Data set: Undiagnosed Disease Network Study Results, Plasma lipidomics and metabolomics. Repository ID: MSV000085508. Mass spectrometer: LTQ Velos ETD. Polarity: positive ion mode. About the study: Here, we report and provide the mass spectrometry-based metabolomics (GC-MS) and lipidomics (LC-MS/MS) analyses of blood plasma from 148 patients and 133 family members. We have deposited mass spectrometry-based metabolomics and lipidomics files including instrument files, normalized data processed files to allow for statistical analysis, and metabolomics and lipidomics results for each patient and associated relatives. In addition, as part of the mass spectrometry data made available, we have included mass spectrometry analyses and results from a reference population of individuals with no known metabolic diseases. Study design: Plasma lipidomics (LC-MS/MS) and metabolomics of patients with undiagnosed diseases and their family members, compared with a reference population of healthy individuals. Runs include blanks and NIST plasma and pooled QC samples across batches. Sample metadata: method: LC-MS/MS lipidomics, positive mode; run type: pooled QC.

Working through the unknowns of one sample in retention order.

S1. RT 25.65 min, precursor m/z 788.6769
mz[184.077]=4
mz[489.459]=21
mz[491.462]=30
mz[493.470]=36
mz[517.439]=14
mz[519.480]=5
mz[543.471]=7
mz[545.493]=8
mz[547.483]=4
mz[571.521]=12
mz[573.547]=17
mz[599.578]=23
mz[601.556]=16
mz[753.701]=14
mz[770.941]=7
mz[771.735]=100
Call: Ion formula probably C49H90NO6+. Some main peaks are unassigned, so the spectrum may be mixed.

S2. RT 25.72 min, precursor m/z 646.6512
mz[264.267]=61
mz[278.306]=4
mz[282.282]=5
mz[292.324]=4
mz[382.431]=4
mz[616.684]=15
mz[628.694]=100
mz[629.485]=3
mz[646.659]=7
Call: Composition C43H84NO2+; not identified further. A better scan would help confirm this. Some main peaks are unassigned, so the spectrum may be mixed.

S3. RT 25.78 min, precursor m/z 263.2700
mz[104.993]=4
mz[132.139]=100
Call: Ion formula probably C14H35N2O2+.
Peak formulas, by exact mass: 132.139 C7H18NO+

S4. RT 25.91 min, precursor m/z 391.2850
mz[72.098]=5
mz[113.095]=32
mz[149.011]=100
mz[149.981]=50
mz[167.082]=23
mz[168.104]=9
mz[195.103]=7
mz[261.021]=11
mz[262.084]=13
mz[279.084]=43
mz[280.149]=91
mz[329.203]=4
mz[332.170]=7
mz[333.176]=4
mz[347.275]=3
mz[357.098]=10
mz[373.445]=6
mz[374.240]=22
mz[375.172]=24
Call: Composition C24H39O4+; not identified further. A better scan would help confirm this. Some main peaks are unassigned, so the spectrum may be mixed.

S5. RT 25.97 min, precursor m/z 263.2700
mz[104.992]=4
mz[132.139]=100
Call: Ion formula probably C14H35N2O2+.
Peak formulas, by exact mass: 132.139 C7H18NO+

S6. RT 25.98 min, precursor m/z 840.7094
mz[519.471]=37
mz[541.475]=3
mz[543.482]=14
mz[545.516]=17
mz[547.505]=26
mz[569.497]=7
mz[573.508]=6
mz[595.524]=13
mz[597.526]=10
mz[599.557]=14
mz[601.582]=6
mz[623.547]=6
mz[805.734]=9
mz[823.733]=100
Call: Ion formula probably C53H94NO6+. Some main peaks are unassigned, so the spectrum may be mixed.

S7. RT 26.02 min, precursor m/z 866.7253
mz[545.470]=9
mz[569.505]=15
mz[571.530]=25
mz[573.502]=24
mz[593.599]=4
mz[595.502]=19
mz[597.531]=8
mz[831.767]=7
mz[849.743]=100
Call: Ion formula probably C55H96NO6+. Some main peaks are unassigned, so the spectrum may be mixed.

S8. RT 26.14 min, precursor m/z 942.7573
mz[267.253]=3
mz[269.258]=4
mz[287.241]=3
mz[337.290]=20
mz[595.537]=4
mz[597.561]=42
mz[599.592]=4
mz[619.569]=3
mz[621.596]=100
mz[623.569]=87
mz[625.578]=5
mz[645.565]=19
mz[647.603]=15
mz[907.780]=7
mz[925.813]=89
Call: Ion formula probably C61H100NO6+.

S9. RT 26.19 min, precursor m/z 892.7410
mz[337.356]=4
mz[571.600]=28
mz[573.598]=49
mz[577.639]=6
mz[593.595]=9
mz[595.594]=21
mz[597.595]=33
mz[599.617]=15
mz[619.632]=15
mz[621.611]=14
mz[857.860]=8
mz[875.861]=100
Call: Ion formula probably C57H98NO6+. A better scan would help confirm this.

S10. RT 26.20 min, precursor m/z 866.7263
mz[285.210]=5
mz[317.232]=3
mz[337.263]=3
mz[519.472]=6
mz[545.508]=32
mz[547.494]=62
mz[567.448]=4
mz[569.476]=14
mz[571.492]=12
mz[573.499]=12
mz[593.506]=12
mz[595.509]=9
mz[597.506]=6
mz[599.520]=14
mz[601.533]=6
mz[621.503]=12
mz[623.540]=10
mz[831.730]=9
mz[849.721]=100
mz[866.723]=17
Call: Ion formula probably C55H96NO6+. Class: Glycerolipids.
Peak formulas, by exact mass: 866.723 precursor; 849.721 C55H95NO5+•; 623.540 C42H71O3+; 595.509 C40H67O3+; 571.492 C34H67O6+; 547.494 C32H67O6+; 545.508 C40H65+

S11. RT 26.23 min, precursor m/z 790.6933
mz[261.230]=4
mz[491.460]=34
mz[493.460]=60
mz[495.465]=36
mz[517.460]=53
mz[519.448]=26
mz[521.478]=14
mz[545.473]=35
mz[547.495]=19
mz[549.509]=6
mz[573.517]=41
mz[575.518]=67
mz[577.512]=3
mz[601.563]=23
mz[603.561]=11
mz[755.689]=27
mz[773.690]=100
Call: Ion formula probably C49H92NO6+.

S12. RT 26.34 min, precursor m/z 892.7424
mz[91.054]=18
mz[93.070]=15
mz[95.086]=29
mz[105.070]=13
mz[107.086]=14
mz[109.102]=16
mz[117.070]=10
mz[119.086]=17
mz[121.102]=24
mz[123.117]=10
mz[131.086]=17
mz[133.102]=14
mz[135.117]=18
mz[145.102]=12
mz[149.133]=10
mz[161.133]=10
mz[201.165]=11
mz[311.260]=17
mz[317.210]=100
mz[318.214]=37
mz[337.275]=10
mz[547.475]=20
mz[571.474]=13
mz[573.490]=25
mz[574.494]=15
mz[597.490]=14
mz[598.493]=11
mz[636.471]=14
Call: Composition C57H98NO6+; not identified further. Class: Glycerolipids.
Peak formulas, by exact mass: 597.490 C39H65O4+; 573.490 C37H65O4+; 571.474 C37H63O4+; 547.475 C35H63O4+; 337.275 C21H37O3+; 311.260 C19H35O3+; 201.165 C15H21+; 161.133 C12H17+; 149.133 C11H17+; 145.102 C11H13+; 135.117 C10H15+; 133.102 C10H13+; 131.086 C10H11+; 123.117 C9H15+; 121.102 C9H13+; 119.086 C9H11+; 117.070 C9H9+; 109.102 C8H13+; 107.086 C8H11+; 105.070 C8H9+; 95.086 C7H11+; 93.070 C7H9+; 91.054 C7H7+

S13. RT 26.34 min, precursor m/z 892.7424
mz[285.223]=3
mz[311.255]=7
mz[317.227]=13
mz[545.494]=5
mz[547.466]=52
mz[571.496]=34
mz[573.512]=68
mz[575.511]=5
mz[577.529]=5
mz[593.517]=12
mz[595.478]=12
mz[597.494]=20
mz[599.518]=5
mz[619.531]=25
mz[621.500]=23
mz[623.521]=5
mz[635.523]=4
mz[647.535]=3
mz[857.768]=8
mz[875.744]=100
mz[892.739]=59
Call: Ion formula probably C57H98NO6+.

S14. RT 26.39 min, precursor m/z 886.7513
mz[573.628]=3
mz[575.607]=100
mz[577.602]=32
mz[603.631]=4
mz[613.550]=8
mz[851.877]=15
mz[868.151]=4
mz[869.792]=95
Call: Ion formula probably C55H100NO7+. A better scan would help confirm this.

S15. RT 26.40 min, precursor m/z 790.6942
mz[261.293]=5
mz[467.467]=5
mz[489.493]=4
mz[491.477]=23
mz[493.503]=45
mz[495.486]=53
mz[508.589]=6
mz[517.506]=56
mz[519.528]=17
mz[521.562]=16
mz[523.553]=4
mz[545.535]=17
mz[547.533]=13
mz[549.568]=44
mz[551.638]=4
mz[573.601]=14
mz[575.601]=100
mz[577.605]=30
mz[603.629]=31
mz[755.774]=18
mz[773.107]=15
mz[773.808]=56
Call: Ion formula probably C49H92NO6+.

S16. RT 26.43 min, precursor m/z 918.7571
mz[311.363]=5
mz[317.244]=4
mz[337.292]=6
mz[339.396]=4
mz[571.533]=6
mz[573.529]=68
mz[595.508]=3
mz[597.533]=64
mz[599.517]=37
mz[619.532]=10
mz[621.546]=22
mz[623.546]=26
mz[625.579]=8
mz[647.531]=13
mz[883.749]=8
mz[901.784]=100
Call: Ion formula probably C59H100NO6+. Class: Glycerolipids.
Peak formulas, by exact mass: 647.531 C43H69NO3+•; 625.579 C39H77O5+; 623.546 C45H69N+•; 621.546 C39H73O5+; 619.532 C39H71O5+; 573.529 C41H67N+•; 571.533 C35H71O5+

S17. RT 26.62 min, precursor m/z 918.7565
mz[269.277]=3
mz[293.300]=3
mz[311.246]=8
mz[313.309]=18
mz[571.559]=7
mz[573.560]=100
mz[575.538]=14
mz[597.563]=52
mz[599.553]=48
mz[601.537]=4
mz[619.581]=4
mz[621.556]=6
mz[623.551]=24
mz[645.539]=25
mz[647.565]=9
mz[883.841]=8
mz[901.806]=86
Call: Composition C59H100NO6+; not identified further.

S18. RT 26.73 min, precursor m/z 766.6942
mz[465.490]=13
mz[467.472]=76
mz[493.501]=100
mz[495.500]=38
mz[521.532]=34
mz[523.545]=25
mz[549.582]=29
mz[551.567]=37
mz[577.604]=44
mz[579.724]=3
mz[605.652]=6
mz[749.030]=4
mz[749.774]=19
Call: Ion formula probably C47H92NO6+. A better scan would help confirm this.
Peak formulas, by exact mass: 523.545 C35H71O2+; 521.532 C35H69O2+; 493.501 C33H65O2+

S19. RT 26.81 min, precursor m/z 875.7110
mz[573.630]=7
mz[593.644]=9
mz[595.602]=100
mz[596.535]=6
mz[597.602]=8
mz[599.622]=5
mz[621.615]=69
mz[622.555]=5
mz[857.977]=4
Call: Ion formula probably C55H96NaO6+.
Peak formulas, by exact mass: 595.602 C39H79O3+
